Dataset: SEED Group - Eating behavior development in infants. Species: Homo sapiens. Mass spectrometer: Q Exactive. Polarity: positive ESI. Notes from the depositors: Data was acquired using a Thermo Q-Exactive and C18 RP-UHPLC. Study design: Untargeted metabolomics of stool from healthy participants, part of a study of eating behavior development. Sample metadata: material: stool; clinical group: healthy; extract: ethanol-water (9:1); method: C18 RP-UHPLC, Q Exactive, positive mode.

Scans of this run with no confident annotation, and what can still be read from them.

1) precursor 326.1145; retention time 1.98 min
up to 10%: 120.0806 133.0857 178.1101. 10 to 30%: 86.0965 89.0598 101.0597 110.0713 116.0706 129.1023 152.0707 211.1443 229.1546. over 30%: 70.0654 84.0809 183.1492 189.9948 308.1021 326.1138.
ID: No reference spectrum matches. Formula: undetermined. Fragments with one fitting formula: 152.0707 C8H10NO2+, 129.1023 C6H13N2O+, 120.0806 C8H10N+, 116.0706 C5H10NO2+, 110.0713 C5H8N3+, 89.0598 C4H9O2+, 86.0965 C5H12N+, 84.0809 C5H10N+, 70.0654 C4H8N+. Possible markers: 89.0598 (polyethylene glycol unit), 86.0965 (leucine or isoleucine immonium), 84.0809 (lysine or pipecolate immonium).

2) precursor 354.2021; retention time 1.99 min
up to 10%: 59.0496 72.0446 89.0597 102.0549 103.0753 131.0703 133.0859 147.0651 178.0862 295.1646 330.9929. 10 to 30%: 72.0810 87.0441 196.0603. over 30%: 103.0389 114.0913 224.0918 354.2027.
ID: Ion formula probably C17H28N3O5+. This spectrum alone may not be enough to confirm it. (p = 0.64).
Peak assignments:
m/z 59.0496 C3H7O+
m/z 72.0446 C3H6NO+
m/z 72.0810 C4H10N+
m/z 87.0441 C4H7O2+
m/z 102.0549 C4H8NO2+
m/z 103.0389 C4H7O3+
m/z 103.0753 C5H11O2+
m/z 114.0913 C6H12NO+
m/z 131.0703 C6H11O3+
m/z 147.0651 C6H11O4+
m/z 178.0862 C10H12NO2+
m/z 196.0603 C9H10NO4+
m/z 224.0918 C11H14NO4+
m/z 295.1646 C15H23N2O4+
m/z 354.2027 precursor

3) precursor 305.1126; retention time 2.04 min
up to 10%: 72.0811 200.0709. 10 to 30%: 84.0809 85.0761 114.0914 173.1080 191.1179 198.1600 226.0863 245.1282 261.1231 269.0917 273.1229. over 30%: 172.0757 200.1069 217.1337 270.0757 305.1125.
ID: Ion formula probably C15H17N2O5+. (p = 0.59).
Peak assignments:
m/z 72.0811 C4H10N+
m/z 84.0809 C5H10N+
m/z 85.0761 C4H9N2+
m/z 114.0914 C6H12NO+
m/z 172.0757 C11H10NO+
m/z 173.1080 C11H13N2+
m/z 191.1179 C11H15N2O+
m/z 200.0709 C12H10NO2+
m/z 200.1069 C13H14NO+
m/z 217.1337 C13H17N2O+
m/z 226.0863 C14H12NO2+
m/z 261.1231 C14H17N2O3+
m/z 269.0917 C15H13N2O3+
m/z 270.0757 C15H12NO4+
m/z 305.1125 precursor

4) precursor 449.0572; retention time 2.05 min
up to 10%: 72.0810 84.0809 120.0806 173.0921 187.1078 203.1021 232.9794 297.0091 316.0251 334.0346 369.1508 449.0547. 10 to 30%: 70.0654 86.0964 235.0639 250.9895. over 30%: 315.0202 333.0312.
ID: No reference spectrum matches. Formula candidates: C21H18KN2O5S+, score 0.15. Fragments with one fitting formula: 173.0921 C7H13N2O3+, 120.0806 C8H10N+, 86.0964 C5H12N+, 70.0654 C4H8N+. Possible markers: 70.0654 (proline immonium).

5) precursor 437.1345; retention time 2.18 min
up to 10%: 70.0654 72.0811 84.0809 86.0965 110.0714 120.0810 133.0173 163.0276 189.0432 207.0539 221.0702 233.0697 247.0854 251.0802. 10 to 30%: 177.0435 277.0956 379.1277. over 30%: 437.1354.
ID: Reads as metal adduct ion. (p = 0.59)

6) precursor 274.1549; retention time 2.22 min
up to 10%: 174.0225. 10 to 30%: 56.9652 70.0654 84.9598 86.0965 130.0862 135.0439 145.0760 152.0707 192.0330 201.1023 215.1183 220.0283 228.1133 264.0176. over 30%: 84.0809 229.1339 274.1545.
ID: Ion C15H20N3O2+, likely [M+H]+ of C15H19N3O2; structure open. (p = 0.79).
Peak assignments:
m/z 70.0654 C4H8N+
m/z 84.0809 C5H10N+
m/z 86.0965 C5H12N+
m/z 130.0862 C6H12NO2+
m/z 135.0439 C8H7O2+
m/z 145.0760 C9H9N2+
m/z 152.0707 C8H10NO2+
m/z 201.1023 C12H13N2O+
m/z 215.1183 C13H15N2O+
m/z 228.1133 C13H14N3O+
m/z 229.1339 C14H17N2O+
m/z 274.1545 precursor

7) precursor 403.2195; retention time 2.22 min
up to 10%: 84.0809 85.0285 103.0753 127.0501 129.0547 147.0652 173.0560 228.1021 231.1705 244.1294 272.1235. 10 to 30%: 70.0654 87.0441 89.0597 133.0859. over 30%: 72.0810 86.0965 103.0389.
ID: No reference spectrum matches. Formula: undetermined. Fragments with one fitting formula: 129.0547 C6H9O3+, 127.0501 C5H7N2O2+, 103.0389 C4H7O3+, 89.0597 C4H9O2+, 87.0441 C4H7O2+, 86.0965 C5H12N+, 85.0285 C4H5O2+, 84.0809 C5H10N+, 72.0810 C4H10N+, 70.0654 C4H8N+. Possible markers: 89.0597 (polyethylene glycol unit), 86.0965 (leucine or isoleucine immonium).

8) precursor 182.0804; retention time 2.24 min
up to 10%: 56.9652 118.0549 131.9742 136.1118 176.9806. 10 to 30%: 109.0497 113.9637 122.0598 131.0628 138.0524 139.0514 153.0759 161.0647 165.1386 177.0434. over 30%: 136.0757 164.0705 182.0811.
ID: Ion formula probably C9H12NO3+.

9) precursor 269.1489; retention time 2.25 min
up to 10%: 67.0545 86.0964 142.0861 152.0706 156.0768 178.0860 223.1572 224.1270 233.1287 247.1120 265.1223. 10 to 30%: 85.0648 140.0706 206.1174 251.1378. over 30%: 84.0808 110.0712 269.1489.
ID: Ion formula probably C13H21N2O4+. Class: Carboxylic acids and derivatives. (p = 0.79).
Peak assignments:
m/z 84.0808 C5H10N+
m/z 85.0648 C5H9O+
m/z 140.0706 C7H10NO2+
m/z 152.0706 C8H10NO2+
m/z 206.1174 C12H16NO2+
m/z 224.1270 C12H18NO3+
m/z 251.1378 C13H19N2O3+
m/z 269.1489 precursor

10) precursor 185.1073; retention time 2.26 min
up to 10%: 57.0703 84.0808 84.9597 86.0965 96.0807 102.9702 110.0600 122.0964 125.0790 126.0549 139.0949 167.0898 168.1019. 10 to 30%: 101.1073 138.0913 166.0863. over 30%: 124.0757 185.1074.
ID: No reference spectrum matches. Formula: undetermined. Fragments with one fitting formula: 57.0703 C4H9+.

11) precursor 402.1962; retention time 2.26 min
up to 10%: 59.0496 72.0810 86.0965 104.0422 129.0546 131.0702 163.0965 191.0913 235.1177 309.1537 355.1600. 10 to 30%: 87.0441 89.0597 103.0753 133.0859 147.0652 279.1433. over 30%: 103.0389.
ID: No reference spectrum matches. Formula candidates: C15H32NO11+, score 0.74. Under C15H32NO11+: fragment formulas: 355.1600 C14H27O10+, 309.1537 C13H25O8+, 279.1433 C12H23O7+, 235.1177 C10H19O6+, 191.0913 C8H15O5+, 147.0652 C6H11O4+, 131.0702 C6H11O3+, 129.0546 C6H9O3+, 103.0753 C5H11O2+, 103.0389 C4H7O3+, 89.0597 C4H9O2+, 87.0441 C4H7O2+, 59.0496 C3H7O+.

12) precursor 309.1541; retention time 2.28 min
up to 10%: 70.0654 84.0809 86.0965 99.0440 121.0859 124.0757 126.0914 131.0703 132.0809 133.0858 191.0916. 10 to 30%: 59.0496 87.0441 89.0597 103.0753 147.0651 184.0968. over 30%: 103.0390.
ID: Ion formula probably C13H25O8+. (p = 0.79).
Peak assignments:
m/z 59.0496 C3H7O+
m/z 87.0441 C4H7O2+
m/z 89.0597 C4H9O2+
m/z 99.0440 C5H7O2+
m/z 103.0390 C4H7O3+
m/z 103.0753 C5H11O2+
m/z 131.0703 C6H11O3+
m/z 147.0651 C6H11O4+

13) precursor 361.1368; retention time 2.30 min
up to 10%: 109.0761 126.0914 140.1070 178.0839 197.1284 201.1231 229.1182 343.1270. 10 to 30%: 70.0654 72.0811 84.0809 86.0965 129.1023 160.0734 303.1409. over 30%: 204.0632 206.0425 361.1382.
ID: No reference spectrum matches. Formula: undetermined. Mass differences fit H2O to 343.1270. Fragments with one fitting formula: 140.1070 C8H14NO+, 129.1023 C6H13N2O+, 126.0914 C7H12NO+, 109.0761 C6H9N2+, 86.0965 C5H12N+, 84.0809 C5H10N+, 72.0811 C4H10N+, 70.0654 C4H8N+. Possible markers: 86.0965 (leucine or isoleucine immonium), 84.0809 (lysine or pipecolate immonium), 70.0654 (proline immonium).

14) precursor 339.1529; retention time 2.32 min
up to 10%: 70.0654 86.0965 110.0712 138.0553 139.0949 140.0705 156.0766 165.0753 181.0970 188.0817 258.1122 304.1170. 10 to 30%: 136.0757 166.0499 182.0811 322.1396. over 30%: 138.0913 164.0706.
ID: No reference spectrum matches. Formula: undetermined. Fragments with one fitting formula: 138.0913 C8H12NO+, 138.0553 C7H8NO2+, 136.0757 C8H10NO+. Possible markers: 136.0757 (tyrosine immonium).

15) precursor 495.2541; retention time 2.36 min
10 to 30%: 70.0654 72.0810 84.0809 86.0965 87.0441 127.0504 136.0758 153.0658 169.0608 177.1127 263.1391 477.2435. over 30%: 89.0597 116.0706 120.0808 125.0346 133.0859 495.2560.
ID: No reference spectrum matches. Formula candidates: C21H39N2O11+, score 0.66. Under C21H39N2O11+: assigned ions: 477.2435 C21H37N2O10+, 263.1391 C14H19N2O3+, 177.1127 C8H17O4+, 169.0608 C7H9N2O3+, 153.0658 C7H9N2O2+, 136.0758 C8H10NO+, 127.0504 C5H7N2O2+, 125.0346 C5H5N2O2+, 120.0808 C8H10N+, 116.0706 C5H10NO2+, 89.0597 C4H9O2+, 87.0441 C4H7O2+, 86.0965 C5H12N+, 84.0809 C5H10N+, 72.0810 C4H10N+, 70.0654 C4H8N+. Mass differences fit H2O to 477.2435.

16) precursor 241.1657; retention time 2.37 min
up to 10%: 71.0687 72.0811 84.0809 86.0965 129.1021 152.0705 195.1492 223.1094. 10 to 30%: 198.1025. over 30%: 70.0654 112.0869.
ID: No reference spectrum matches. Formula candidates: C11H21N4O2+, score 0.69. Under C11H21N4O2+: peaks explained: 112.0869 C5H10N3+, 70.0654 C4H8N+.

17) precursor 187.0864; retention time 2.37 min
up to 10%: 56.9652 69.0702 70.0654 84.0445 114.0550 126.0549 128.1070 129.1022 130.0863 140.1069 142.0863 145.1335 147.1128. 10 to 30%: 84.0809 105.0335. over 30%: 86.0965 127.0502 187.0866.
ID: Ion formula probably C11H11N2O+. Another ion of the same compound would help confirm this.

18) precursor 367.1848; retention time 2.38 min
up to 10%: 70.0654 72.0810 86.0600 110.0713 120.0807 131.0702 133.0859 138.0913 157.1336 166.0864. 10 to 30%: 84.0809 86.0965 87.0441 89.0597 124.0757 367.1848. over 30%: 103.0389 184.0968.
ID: The ion at 184.0968 would be the monomer if this is a proton-bound dimer. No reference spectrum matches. Formula candidates: C18H27N2O6+, score 0.13. Fragments with one fitting formula: 157.1336 C8H17N2O+, 110.0713 C5H8N3+, 103.0389 C4H7O3+, 89.0597 C4H9O2+, 87.0441 C4H7O2+, 86.0965 C5H12N+, 86.0600 C4H8NO+, 84.0809 C5H10N+, 70.0654 C4H8N+. Possible markers: 89.0597 (polyethylene glycol unit).

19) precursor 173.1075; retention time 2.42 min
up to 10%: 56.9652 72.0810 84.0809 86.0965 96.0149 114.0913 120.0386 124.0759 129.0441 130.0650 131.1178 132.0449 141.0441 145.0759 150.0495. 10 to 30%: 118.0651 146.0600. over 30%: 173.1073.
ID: Ion formula probably C11H13N2+.

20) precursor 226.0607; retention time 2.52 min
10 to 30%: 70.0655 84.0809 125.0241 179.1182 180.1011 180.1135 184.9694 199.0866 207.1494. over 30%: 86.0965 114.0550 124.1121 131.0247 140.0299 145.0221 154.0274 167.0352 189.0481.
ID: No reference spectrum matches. Formula: undetermined. Fragments with one fitting formula: 114.0550 C5H8NO2+, 70.0655 C4H8N+. Possible markers: 70.0655 (proline immonium).

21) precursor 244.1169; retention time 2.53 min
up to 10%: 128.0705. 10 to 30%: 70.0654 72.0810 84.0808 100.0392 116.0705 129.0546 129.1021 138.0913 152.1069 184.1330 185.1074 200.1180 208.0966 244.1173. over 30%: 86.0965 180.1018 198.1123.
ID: Ion formula probably C11H18NO5+. (p = 0.58).
Peak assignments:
m/z 70.0654 C4H8N+
m/z 72.0810 C4H10N+
m/z 84.0808 C5H10N+
m/z 86.0965 C5H12N+
m/z 100.0392 C4H6NO2+
m/z 116.0705 C5H10NO2+
m/z 128.0705 C6H10NO2+
m/z 129.0546 C6H9O3+
m/z 138.0913 C8H12NO+
m/z 152.1069 C9H14NO+
m/z 180.1018 C10H14NO2+
m/z 198.1123 C10H16NO3+
m/z 208.0966 C11H14NO3+
m/z 244.1173 precursor

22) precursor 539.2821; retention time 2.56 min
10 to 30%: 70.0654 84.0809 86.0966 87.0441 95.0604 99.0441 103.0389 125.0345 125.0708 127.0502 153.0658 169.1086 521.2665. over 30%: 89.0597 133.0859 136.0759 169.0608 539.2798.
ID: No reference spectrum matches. Formula candidates: C24H39N6O8+, score 0.21. Fragments with one fitting formula: 169.0608 C7H9N2O3+, 136.0759 C8H10NO+, 127.0502 C5H7N2O2+, 125.0345 C5H5N2O2+, 103.0389 C4H7O3+, 99.0441 C5H7O2+, 95.0604 C5H7N2+, 89.0597 C4H9O2+, 87.0441 C4H7O2+, 86.0966 C5H12N+, 84.0809 C5H10N+, 70.0654 C4H8N+. Possible markers: 136.0759 (tyrosine immonium), 89.0597 (polyethylene glycol unit), 86.0966 (leucine or isoleucine immonium).

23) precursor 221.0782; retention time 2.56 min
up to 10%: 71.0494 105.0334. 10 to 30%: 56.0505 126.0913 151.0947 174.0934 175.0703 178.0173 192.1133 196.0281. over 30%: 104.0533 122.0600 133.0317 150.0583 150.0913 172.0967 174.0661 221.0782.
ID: Composition C10H14NaO4+; not identified further. Another ion of the same compound would help confirm this. Some main peaks are unassigned, so the spectrum may be mixed.

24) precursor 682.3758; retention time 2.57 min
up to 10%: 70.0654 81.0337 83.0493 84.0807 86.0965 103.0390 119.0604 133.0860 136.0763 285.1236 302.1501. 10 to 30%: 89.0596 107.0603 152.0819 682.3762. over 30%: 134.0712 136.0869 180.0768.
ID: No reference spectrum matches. Formula: undetermined. Fragments with one fitting formula: 152.0819 C7H10N3O+, 136.0869 C7H10N3+, 134.0712 C7H8N3+, 119.0604 C7H7N2+, 107.0603 C6H7N2+, 103.0390 C4H7O3+, 89.0596 C4H9O2+, 84.0807 C5H10N+, 70.0654 C4H8N+.

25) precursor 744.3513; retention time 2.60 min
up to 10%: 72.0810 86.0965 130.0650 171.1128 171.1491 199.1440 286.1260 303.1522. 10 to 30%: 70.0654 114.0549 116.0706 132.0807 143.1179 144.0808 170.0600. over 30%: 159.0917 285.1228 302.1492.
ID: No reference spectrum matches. Formula candidates: C29H54N5O17+, score 0.09. Fragments with one fitting formula: 159.0917 C10H11N2+, 144.0808 C10H10N+, 143.1179 C7H15N2O+, 132.0807 C9H10N+, 130.0650 C9H8N+, 116.0706 C5H10NO2+, 114.0549 C5H8NO2+, 86.0965 C5H12N+, 72.0810 C4H10N+, 70.0654 C4H8N+. Possible markers: 159.0917 (tryptophan immonium).
